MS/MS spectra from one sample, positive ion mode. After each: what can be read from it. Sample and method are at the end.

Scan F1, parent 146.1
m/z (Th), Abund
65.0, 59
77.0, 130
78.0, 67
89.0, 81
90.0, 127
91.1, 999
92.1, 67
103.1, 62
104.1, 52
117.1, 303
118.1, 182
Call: Ion formula probably C6H12NOS+. The call may need more than this one scan. It comes off at 46 s.

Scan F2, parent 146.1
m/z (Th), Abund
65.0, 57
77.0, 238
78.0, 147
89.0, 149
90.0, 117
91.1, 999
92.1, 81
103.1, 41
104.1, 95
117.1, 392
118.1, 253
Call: Ion formula probably C6H12NOS+. The call may need more than this one scan. It comes off at 48 s.

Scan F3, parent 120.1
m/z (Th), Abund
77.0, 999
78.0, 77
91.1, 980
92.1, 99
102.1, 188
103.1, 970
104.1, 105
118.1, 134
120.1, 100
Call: Composition C5H14NS+; not identified further. A better scan would help confirm this. It comes off at 50 s.

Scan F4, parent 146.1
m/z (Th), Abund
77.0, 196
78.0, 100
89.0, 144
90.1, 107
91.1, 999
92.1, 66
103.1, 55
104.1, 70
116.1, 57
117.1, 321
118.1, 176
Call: Ion formula probably C6H12NOS+. The call may need more than this one scan. It comes off at 51 s.

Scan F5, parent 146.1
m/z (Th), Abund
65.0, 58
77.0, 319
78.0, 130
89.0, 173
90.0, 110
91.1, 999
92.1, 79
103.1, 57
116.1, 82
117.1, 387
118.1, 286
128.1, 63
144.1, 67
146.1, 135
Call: Ion formula probably C6H12NOS+. The call may need more than this one scan. It comes off at 52 s.

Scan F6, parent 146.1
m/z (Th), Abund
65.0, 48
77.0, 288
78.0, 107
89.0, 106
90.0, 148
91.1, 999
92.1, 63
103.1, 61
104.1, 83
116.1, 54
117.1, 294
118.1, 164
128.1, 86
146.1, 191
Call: Ion formula probably C6H12NOS+. The call may need more than this one scan. It comes off at 53 s.

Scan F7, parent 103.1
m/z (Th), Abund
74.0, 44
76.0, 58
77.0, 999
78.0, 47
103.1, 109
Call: Likely formula C5H10S ([M+H]+, ion C5H11S+). It comes off at 53 s.
Possible structures for C5H10S [M+H]+ (probability): Cyclopentanethiol, SC1CCCC1, p=0.22; C#CS(C)(C)C, p=0.03; none of these, p=0.75

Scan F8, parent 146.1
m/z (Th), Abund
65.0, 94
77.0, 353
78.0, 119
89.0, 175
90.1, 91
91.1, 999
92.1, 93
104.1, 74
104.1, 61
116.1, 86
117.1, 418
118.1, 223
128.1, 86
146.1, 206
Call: Ion formula probably C6H12NOS+. The call may need more than this one scan. It comes off at 54 s.

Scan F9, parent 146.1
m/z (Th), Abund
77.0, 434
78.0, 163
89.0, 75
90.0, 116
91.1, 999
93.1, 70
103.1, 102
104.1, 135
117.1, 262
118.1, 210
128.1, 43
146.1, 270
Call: Ion formula probably C6H12NOS+. The call may need more than this one scan. It comes off at 55 s.

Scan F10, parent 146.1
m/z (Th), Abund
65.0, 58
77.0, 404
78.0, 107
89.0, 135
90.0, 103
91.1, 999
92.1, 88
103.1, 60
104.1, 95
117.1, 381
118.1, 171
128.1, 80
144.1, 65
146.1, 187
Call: Ion formula probably C6H12NOS+. The call may need more than this one scan. It comes off at 55 s.

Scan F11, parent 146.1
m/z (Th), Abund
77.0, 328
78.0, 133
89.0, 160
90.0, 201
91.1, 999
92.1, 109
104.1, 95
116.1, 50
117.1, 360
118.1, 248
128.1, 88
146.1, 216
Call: Ion formula probably C6H12NOS+. The call may need more than this one scan. It comes off at 56 s.

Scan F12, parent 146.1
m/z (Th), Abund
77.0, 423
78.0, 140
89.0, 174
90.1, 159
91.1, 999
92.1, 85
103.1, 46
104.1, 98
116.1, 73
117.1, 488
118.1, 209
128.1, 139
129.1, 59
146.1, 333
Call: Ion formula probably C6H12NOS+. The call may need more than this one scan. It comes off at 60 s.

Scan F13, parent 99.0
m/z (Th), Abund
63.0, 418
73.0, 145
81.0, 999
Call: Likely inorganic or metal-containing ion. A better scan would help confirm this. It comes off at 104 s.

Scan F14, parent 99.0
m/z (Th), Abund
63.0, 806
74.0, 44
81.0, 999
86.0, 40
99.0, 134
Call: Likely inorganic or metal-containing ion. A better scan would help confirm this. It comes off at 113 s.

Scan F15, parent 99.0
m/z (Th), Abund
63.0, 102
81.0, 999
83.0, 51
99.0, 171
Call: Likely inorganic or metal-containing ion. It comes off at 154 s.

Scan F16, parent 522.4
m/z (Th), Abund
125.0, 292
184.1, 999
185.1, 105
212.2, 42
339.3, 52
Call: Composition C26H53NO7P+; not identified further. It comes off at 308 s.

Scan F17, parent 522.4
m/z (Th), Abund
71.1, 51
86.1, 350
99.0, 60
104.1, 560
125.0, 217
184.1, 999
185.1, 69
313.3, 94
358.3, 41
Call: Ion formula probably C26H53NO7P+. A better scan would help confirm this. It comes off at 311 s.

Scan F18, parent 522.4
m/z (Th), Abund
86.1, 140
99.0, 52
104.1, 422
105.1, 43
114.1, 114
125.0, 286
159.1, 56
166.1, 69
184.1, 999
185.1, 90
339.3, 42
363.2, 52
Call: Ion formula probably C26H53NO7P+. A better scan would help confirm this. It comes off at 311 s.

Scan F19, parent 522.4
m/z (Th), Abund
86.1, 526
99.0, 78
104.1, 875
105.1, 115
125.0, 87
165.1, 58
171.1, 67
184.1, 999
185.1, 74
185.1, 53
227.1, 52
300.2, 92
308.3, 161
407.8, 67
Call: Ion formula probably C26H53NO7P+. A better scan would help confirm this. It comes off at 313 s.

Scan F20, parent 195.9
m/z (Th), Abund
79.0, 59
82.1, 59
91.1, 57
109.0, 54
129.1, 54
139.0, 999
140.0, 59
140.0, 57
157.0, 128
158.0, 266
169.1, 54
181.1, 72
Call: Likely inorganic or metal-containing ion. It comes off at 359 s.

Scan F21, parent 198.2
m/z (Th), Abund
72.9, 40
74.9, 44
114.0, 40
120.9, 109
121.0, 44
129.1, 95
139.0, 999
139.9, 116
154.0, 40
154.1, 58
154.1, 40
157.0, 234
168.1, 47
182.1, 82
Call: Likely inorganic or metal-containing ion. It comes off at 418 s.

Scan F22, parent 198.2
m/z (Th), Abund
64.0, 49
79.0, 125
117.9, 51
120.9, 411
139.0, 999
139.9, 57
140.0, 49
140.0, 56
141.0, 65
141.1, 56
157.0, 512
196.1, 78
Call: Likely inorganic or metal-containing ion. It comes off at 420 s.

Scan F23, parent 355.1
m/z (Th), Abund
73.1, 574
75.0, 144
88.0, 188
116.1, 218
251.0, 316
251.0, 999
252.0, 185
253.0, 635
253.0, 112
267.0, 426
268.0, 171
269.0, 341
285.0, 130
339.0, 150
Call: Likely inorganic or metal-containing ion. A better scan would help confirm this. It comes off at 788 s.

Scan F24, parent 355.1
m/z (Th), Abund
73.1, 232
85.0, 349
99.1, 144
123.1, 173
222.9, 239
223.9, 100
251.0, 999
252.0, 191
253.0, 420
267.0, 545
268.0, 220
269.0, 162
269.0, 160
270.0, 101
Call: Likely inorganic or metal-containing ion. A better scan would help confirm this. It comes off at 788 s.

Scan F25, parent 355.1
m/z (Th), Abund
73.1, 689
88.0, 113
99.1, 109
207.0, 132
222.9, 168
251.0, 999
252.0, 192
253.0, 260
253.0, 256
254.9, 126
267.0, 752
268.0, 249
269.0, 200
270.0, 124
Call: Likely inorganic or metal-containing ion. A better scan would help confirm this. It comes off at 788 s.

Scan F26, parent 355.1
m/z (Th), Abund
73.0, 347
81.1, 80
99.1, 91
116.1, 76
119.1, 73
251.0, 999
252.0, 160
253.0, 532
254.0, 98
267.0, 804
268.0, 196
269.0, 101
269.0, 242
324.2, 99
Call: Likely inorganic or metal-containing ion. A better scan would help confirm this. It comes off at 789 s.

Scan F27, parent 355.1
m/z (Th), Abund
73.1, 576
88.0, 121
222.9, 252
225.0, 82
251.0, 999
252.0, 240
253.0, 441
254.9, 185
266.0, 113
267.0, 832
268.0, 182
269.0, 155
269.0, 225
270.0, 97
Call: Likely inorganic or metal-containing ion. A better scan would help confirm this. It comes off at 791 s.

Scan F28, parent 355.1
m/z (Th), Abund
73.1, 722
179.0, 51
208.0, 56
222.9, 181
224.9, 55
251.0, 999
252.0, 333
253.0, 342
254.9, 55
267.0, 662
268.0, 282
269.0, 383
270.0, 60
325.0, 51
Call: Likely inorganic or metal-containing ion. A better scan would help confirm this. It comes off at 793 s.

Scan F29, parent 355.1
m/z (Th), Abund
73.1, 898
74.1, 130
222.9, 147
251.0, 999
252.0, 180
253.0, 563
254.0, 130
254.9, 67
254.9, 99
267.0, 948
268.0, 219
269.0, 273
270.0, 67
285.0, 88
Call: Likely inorganic or metal-containing ion. A better scan would help confirm this. It comes off at 793 s.
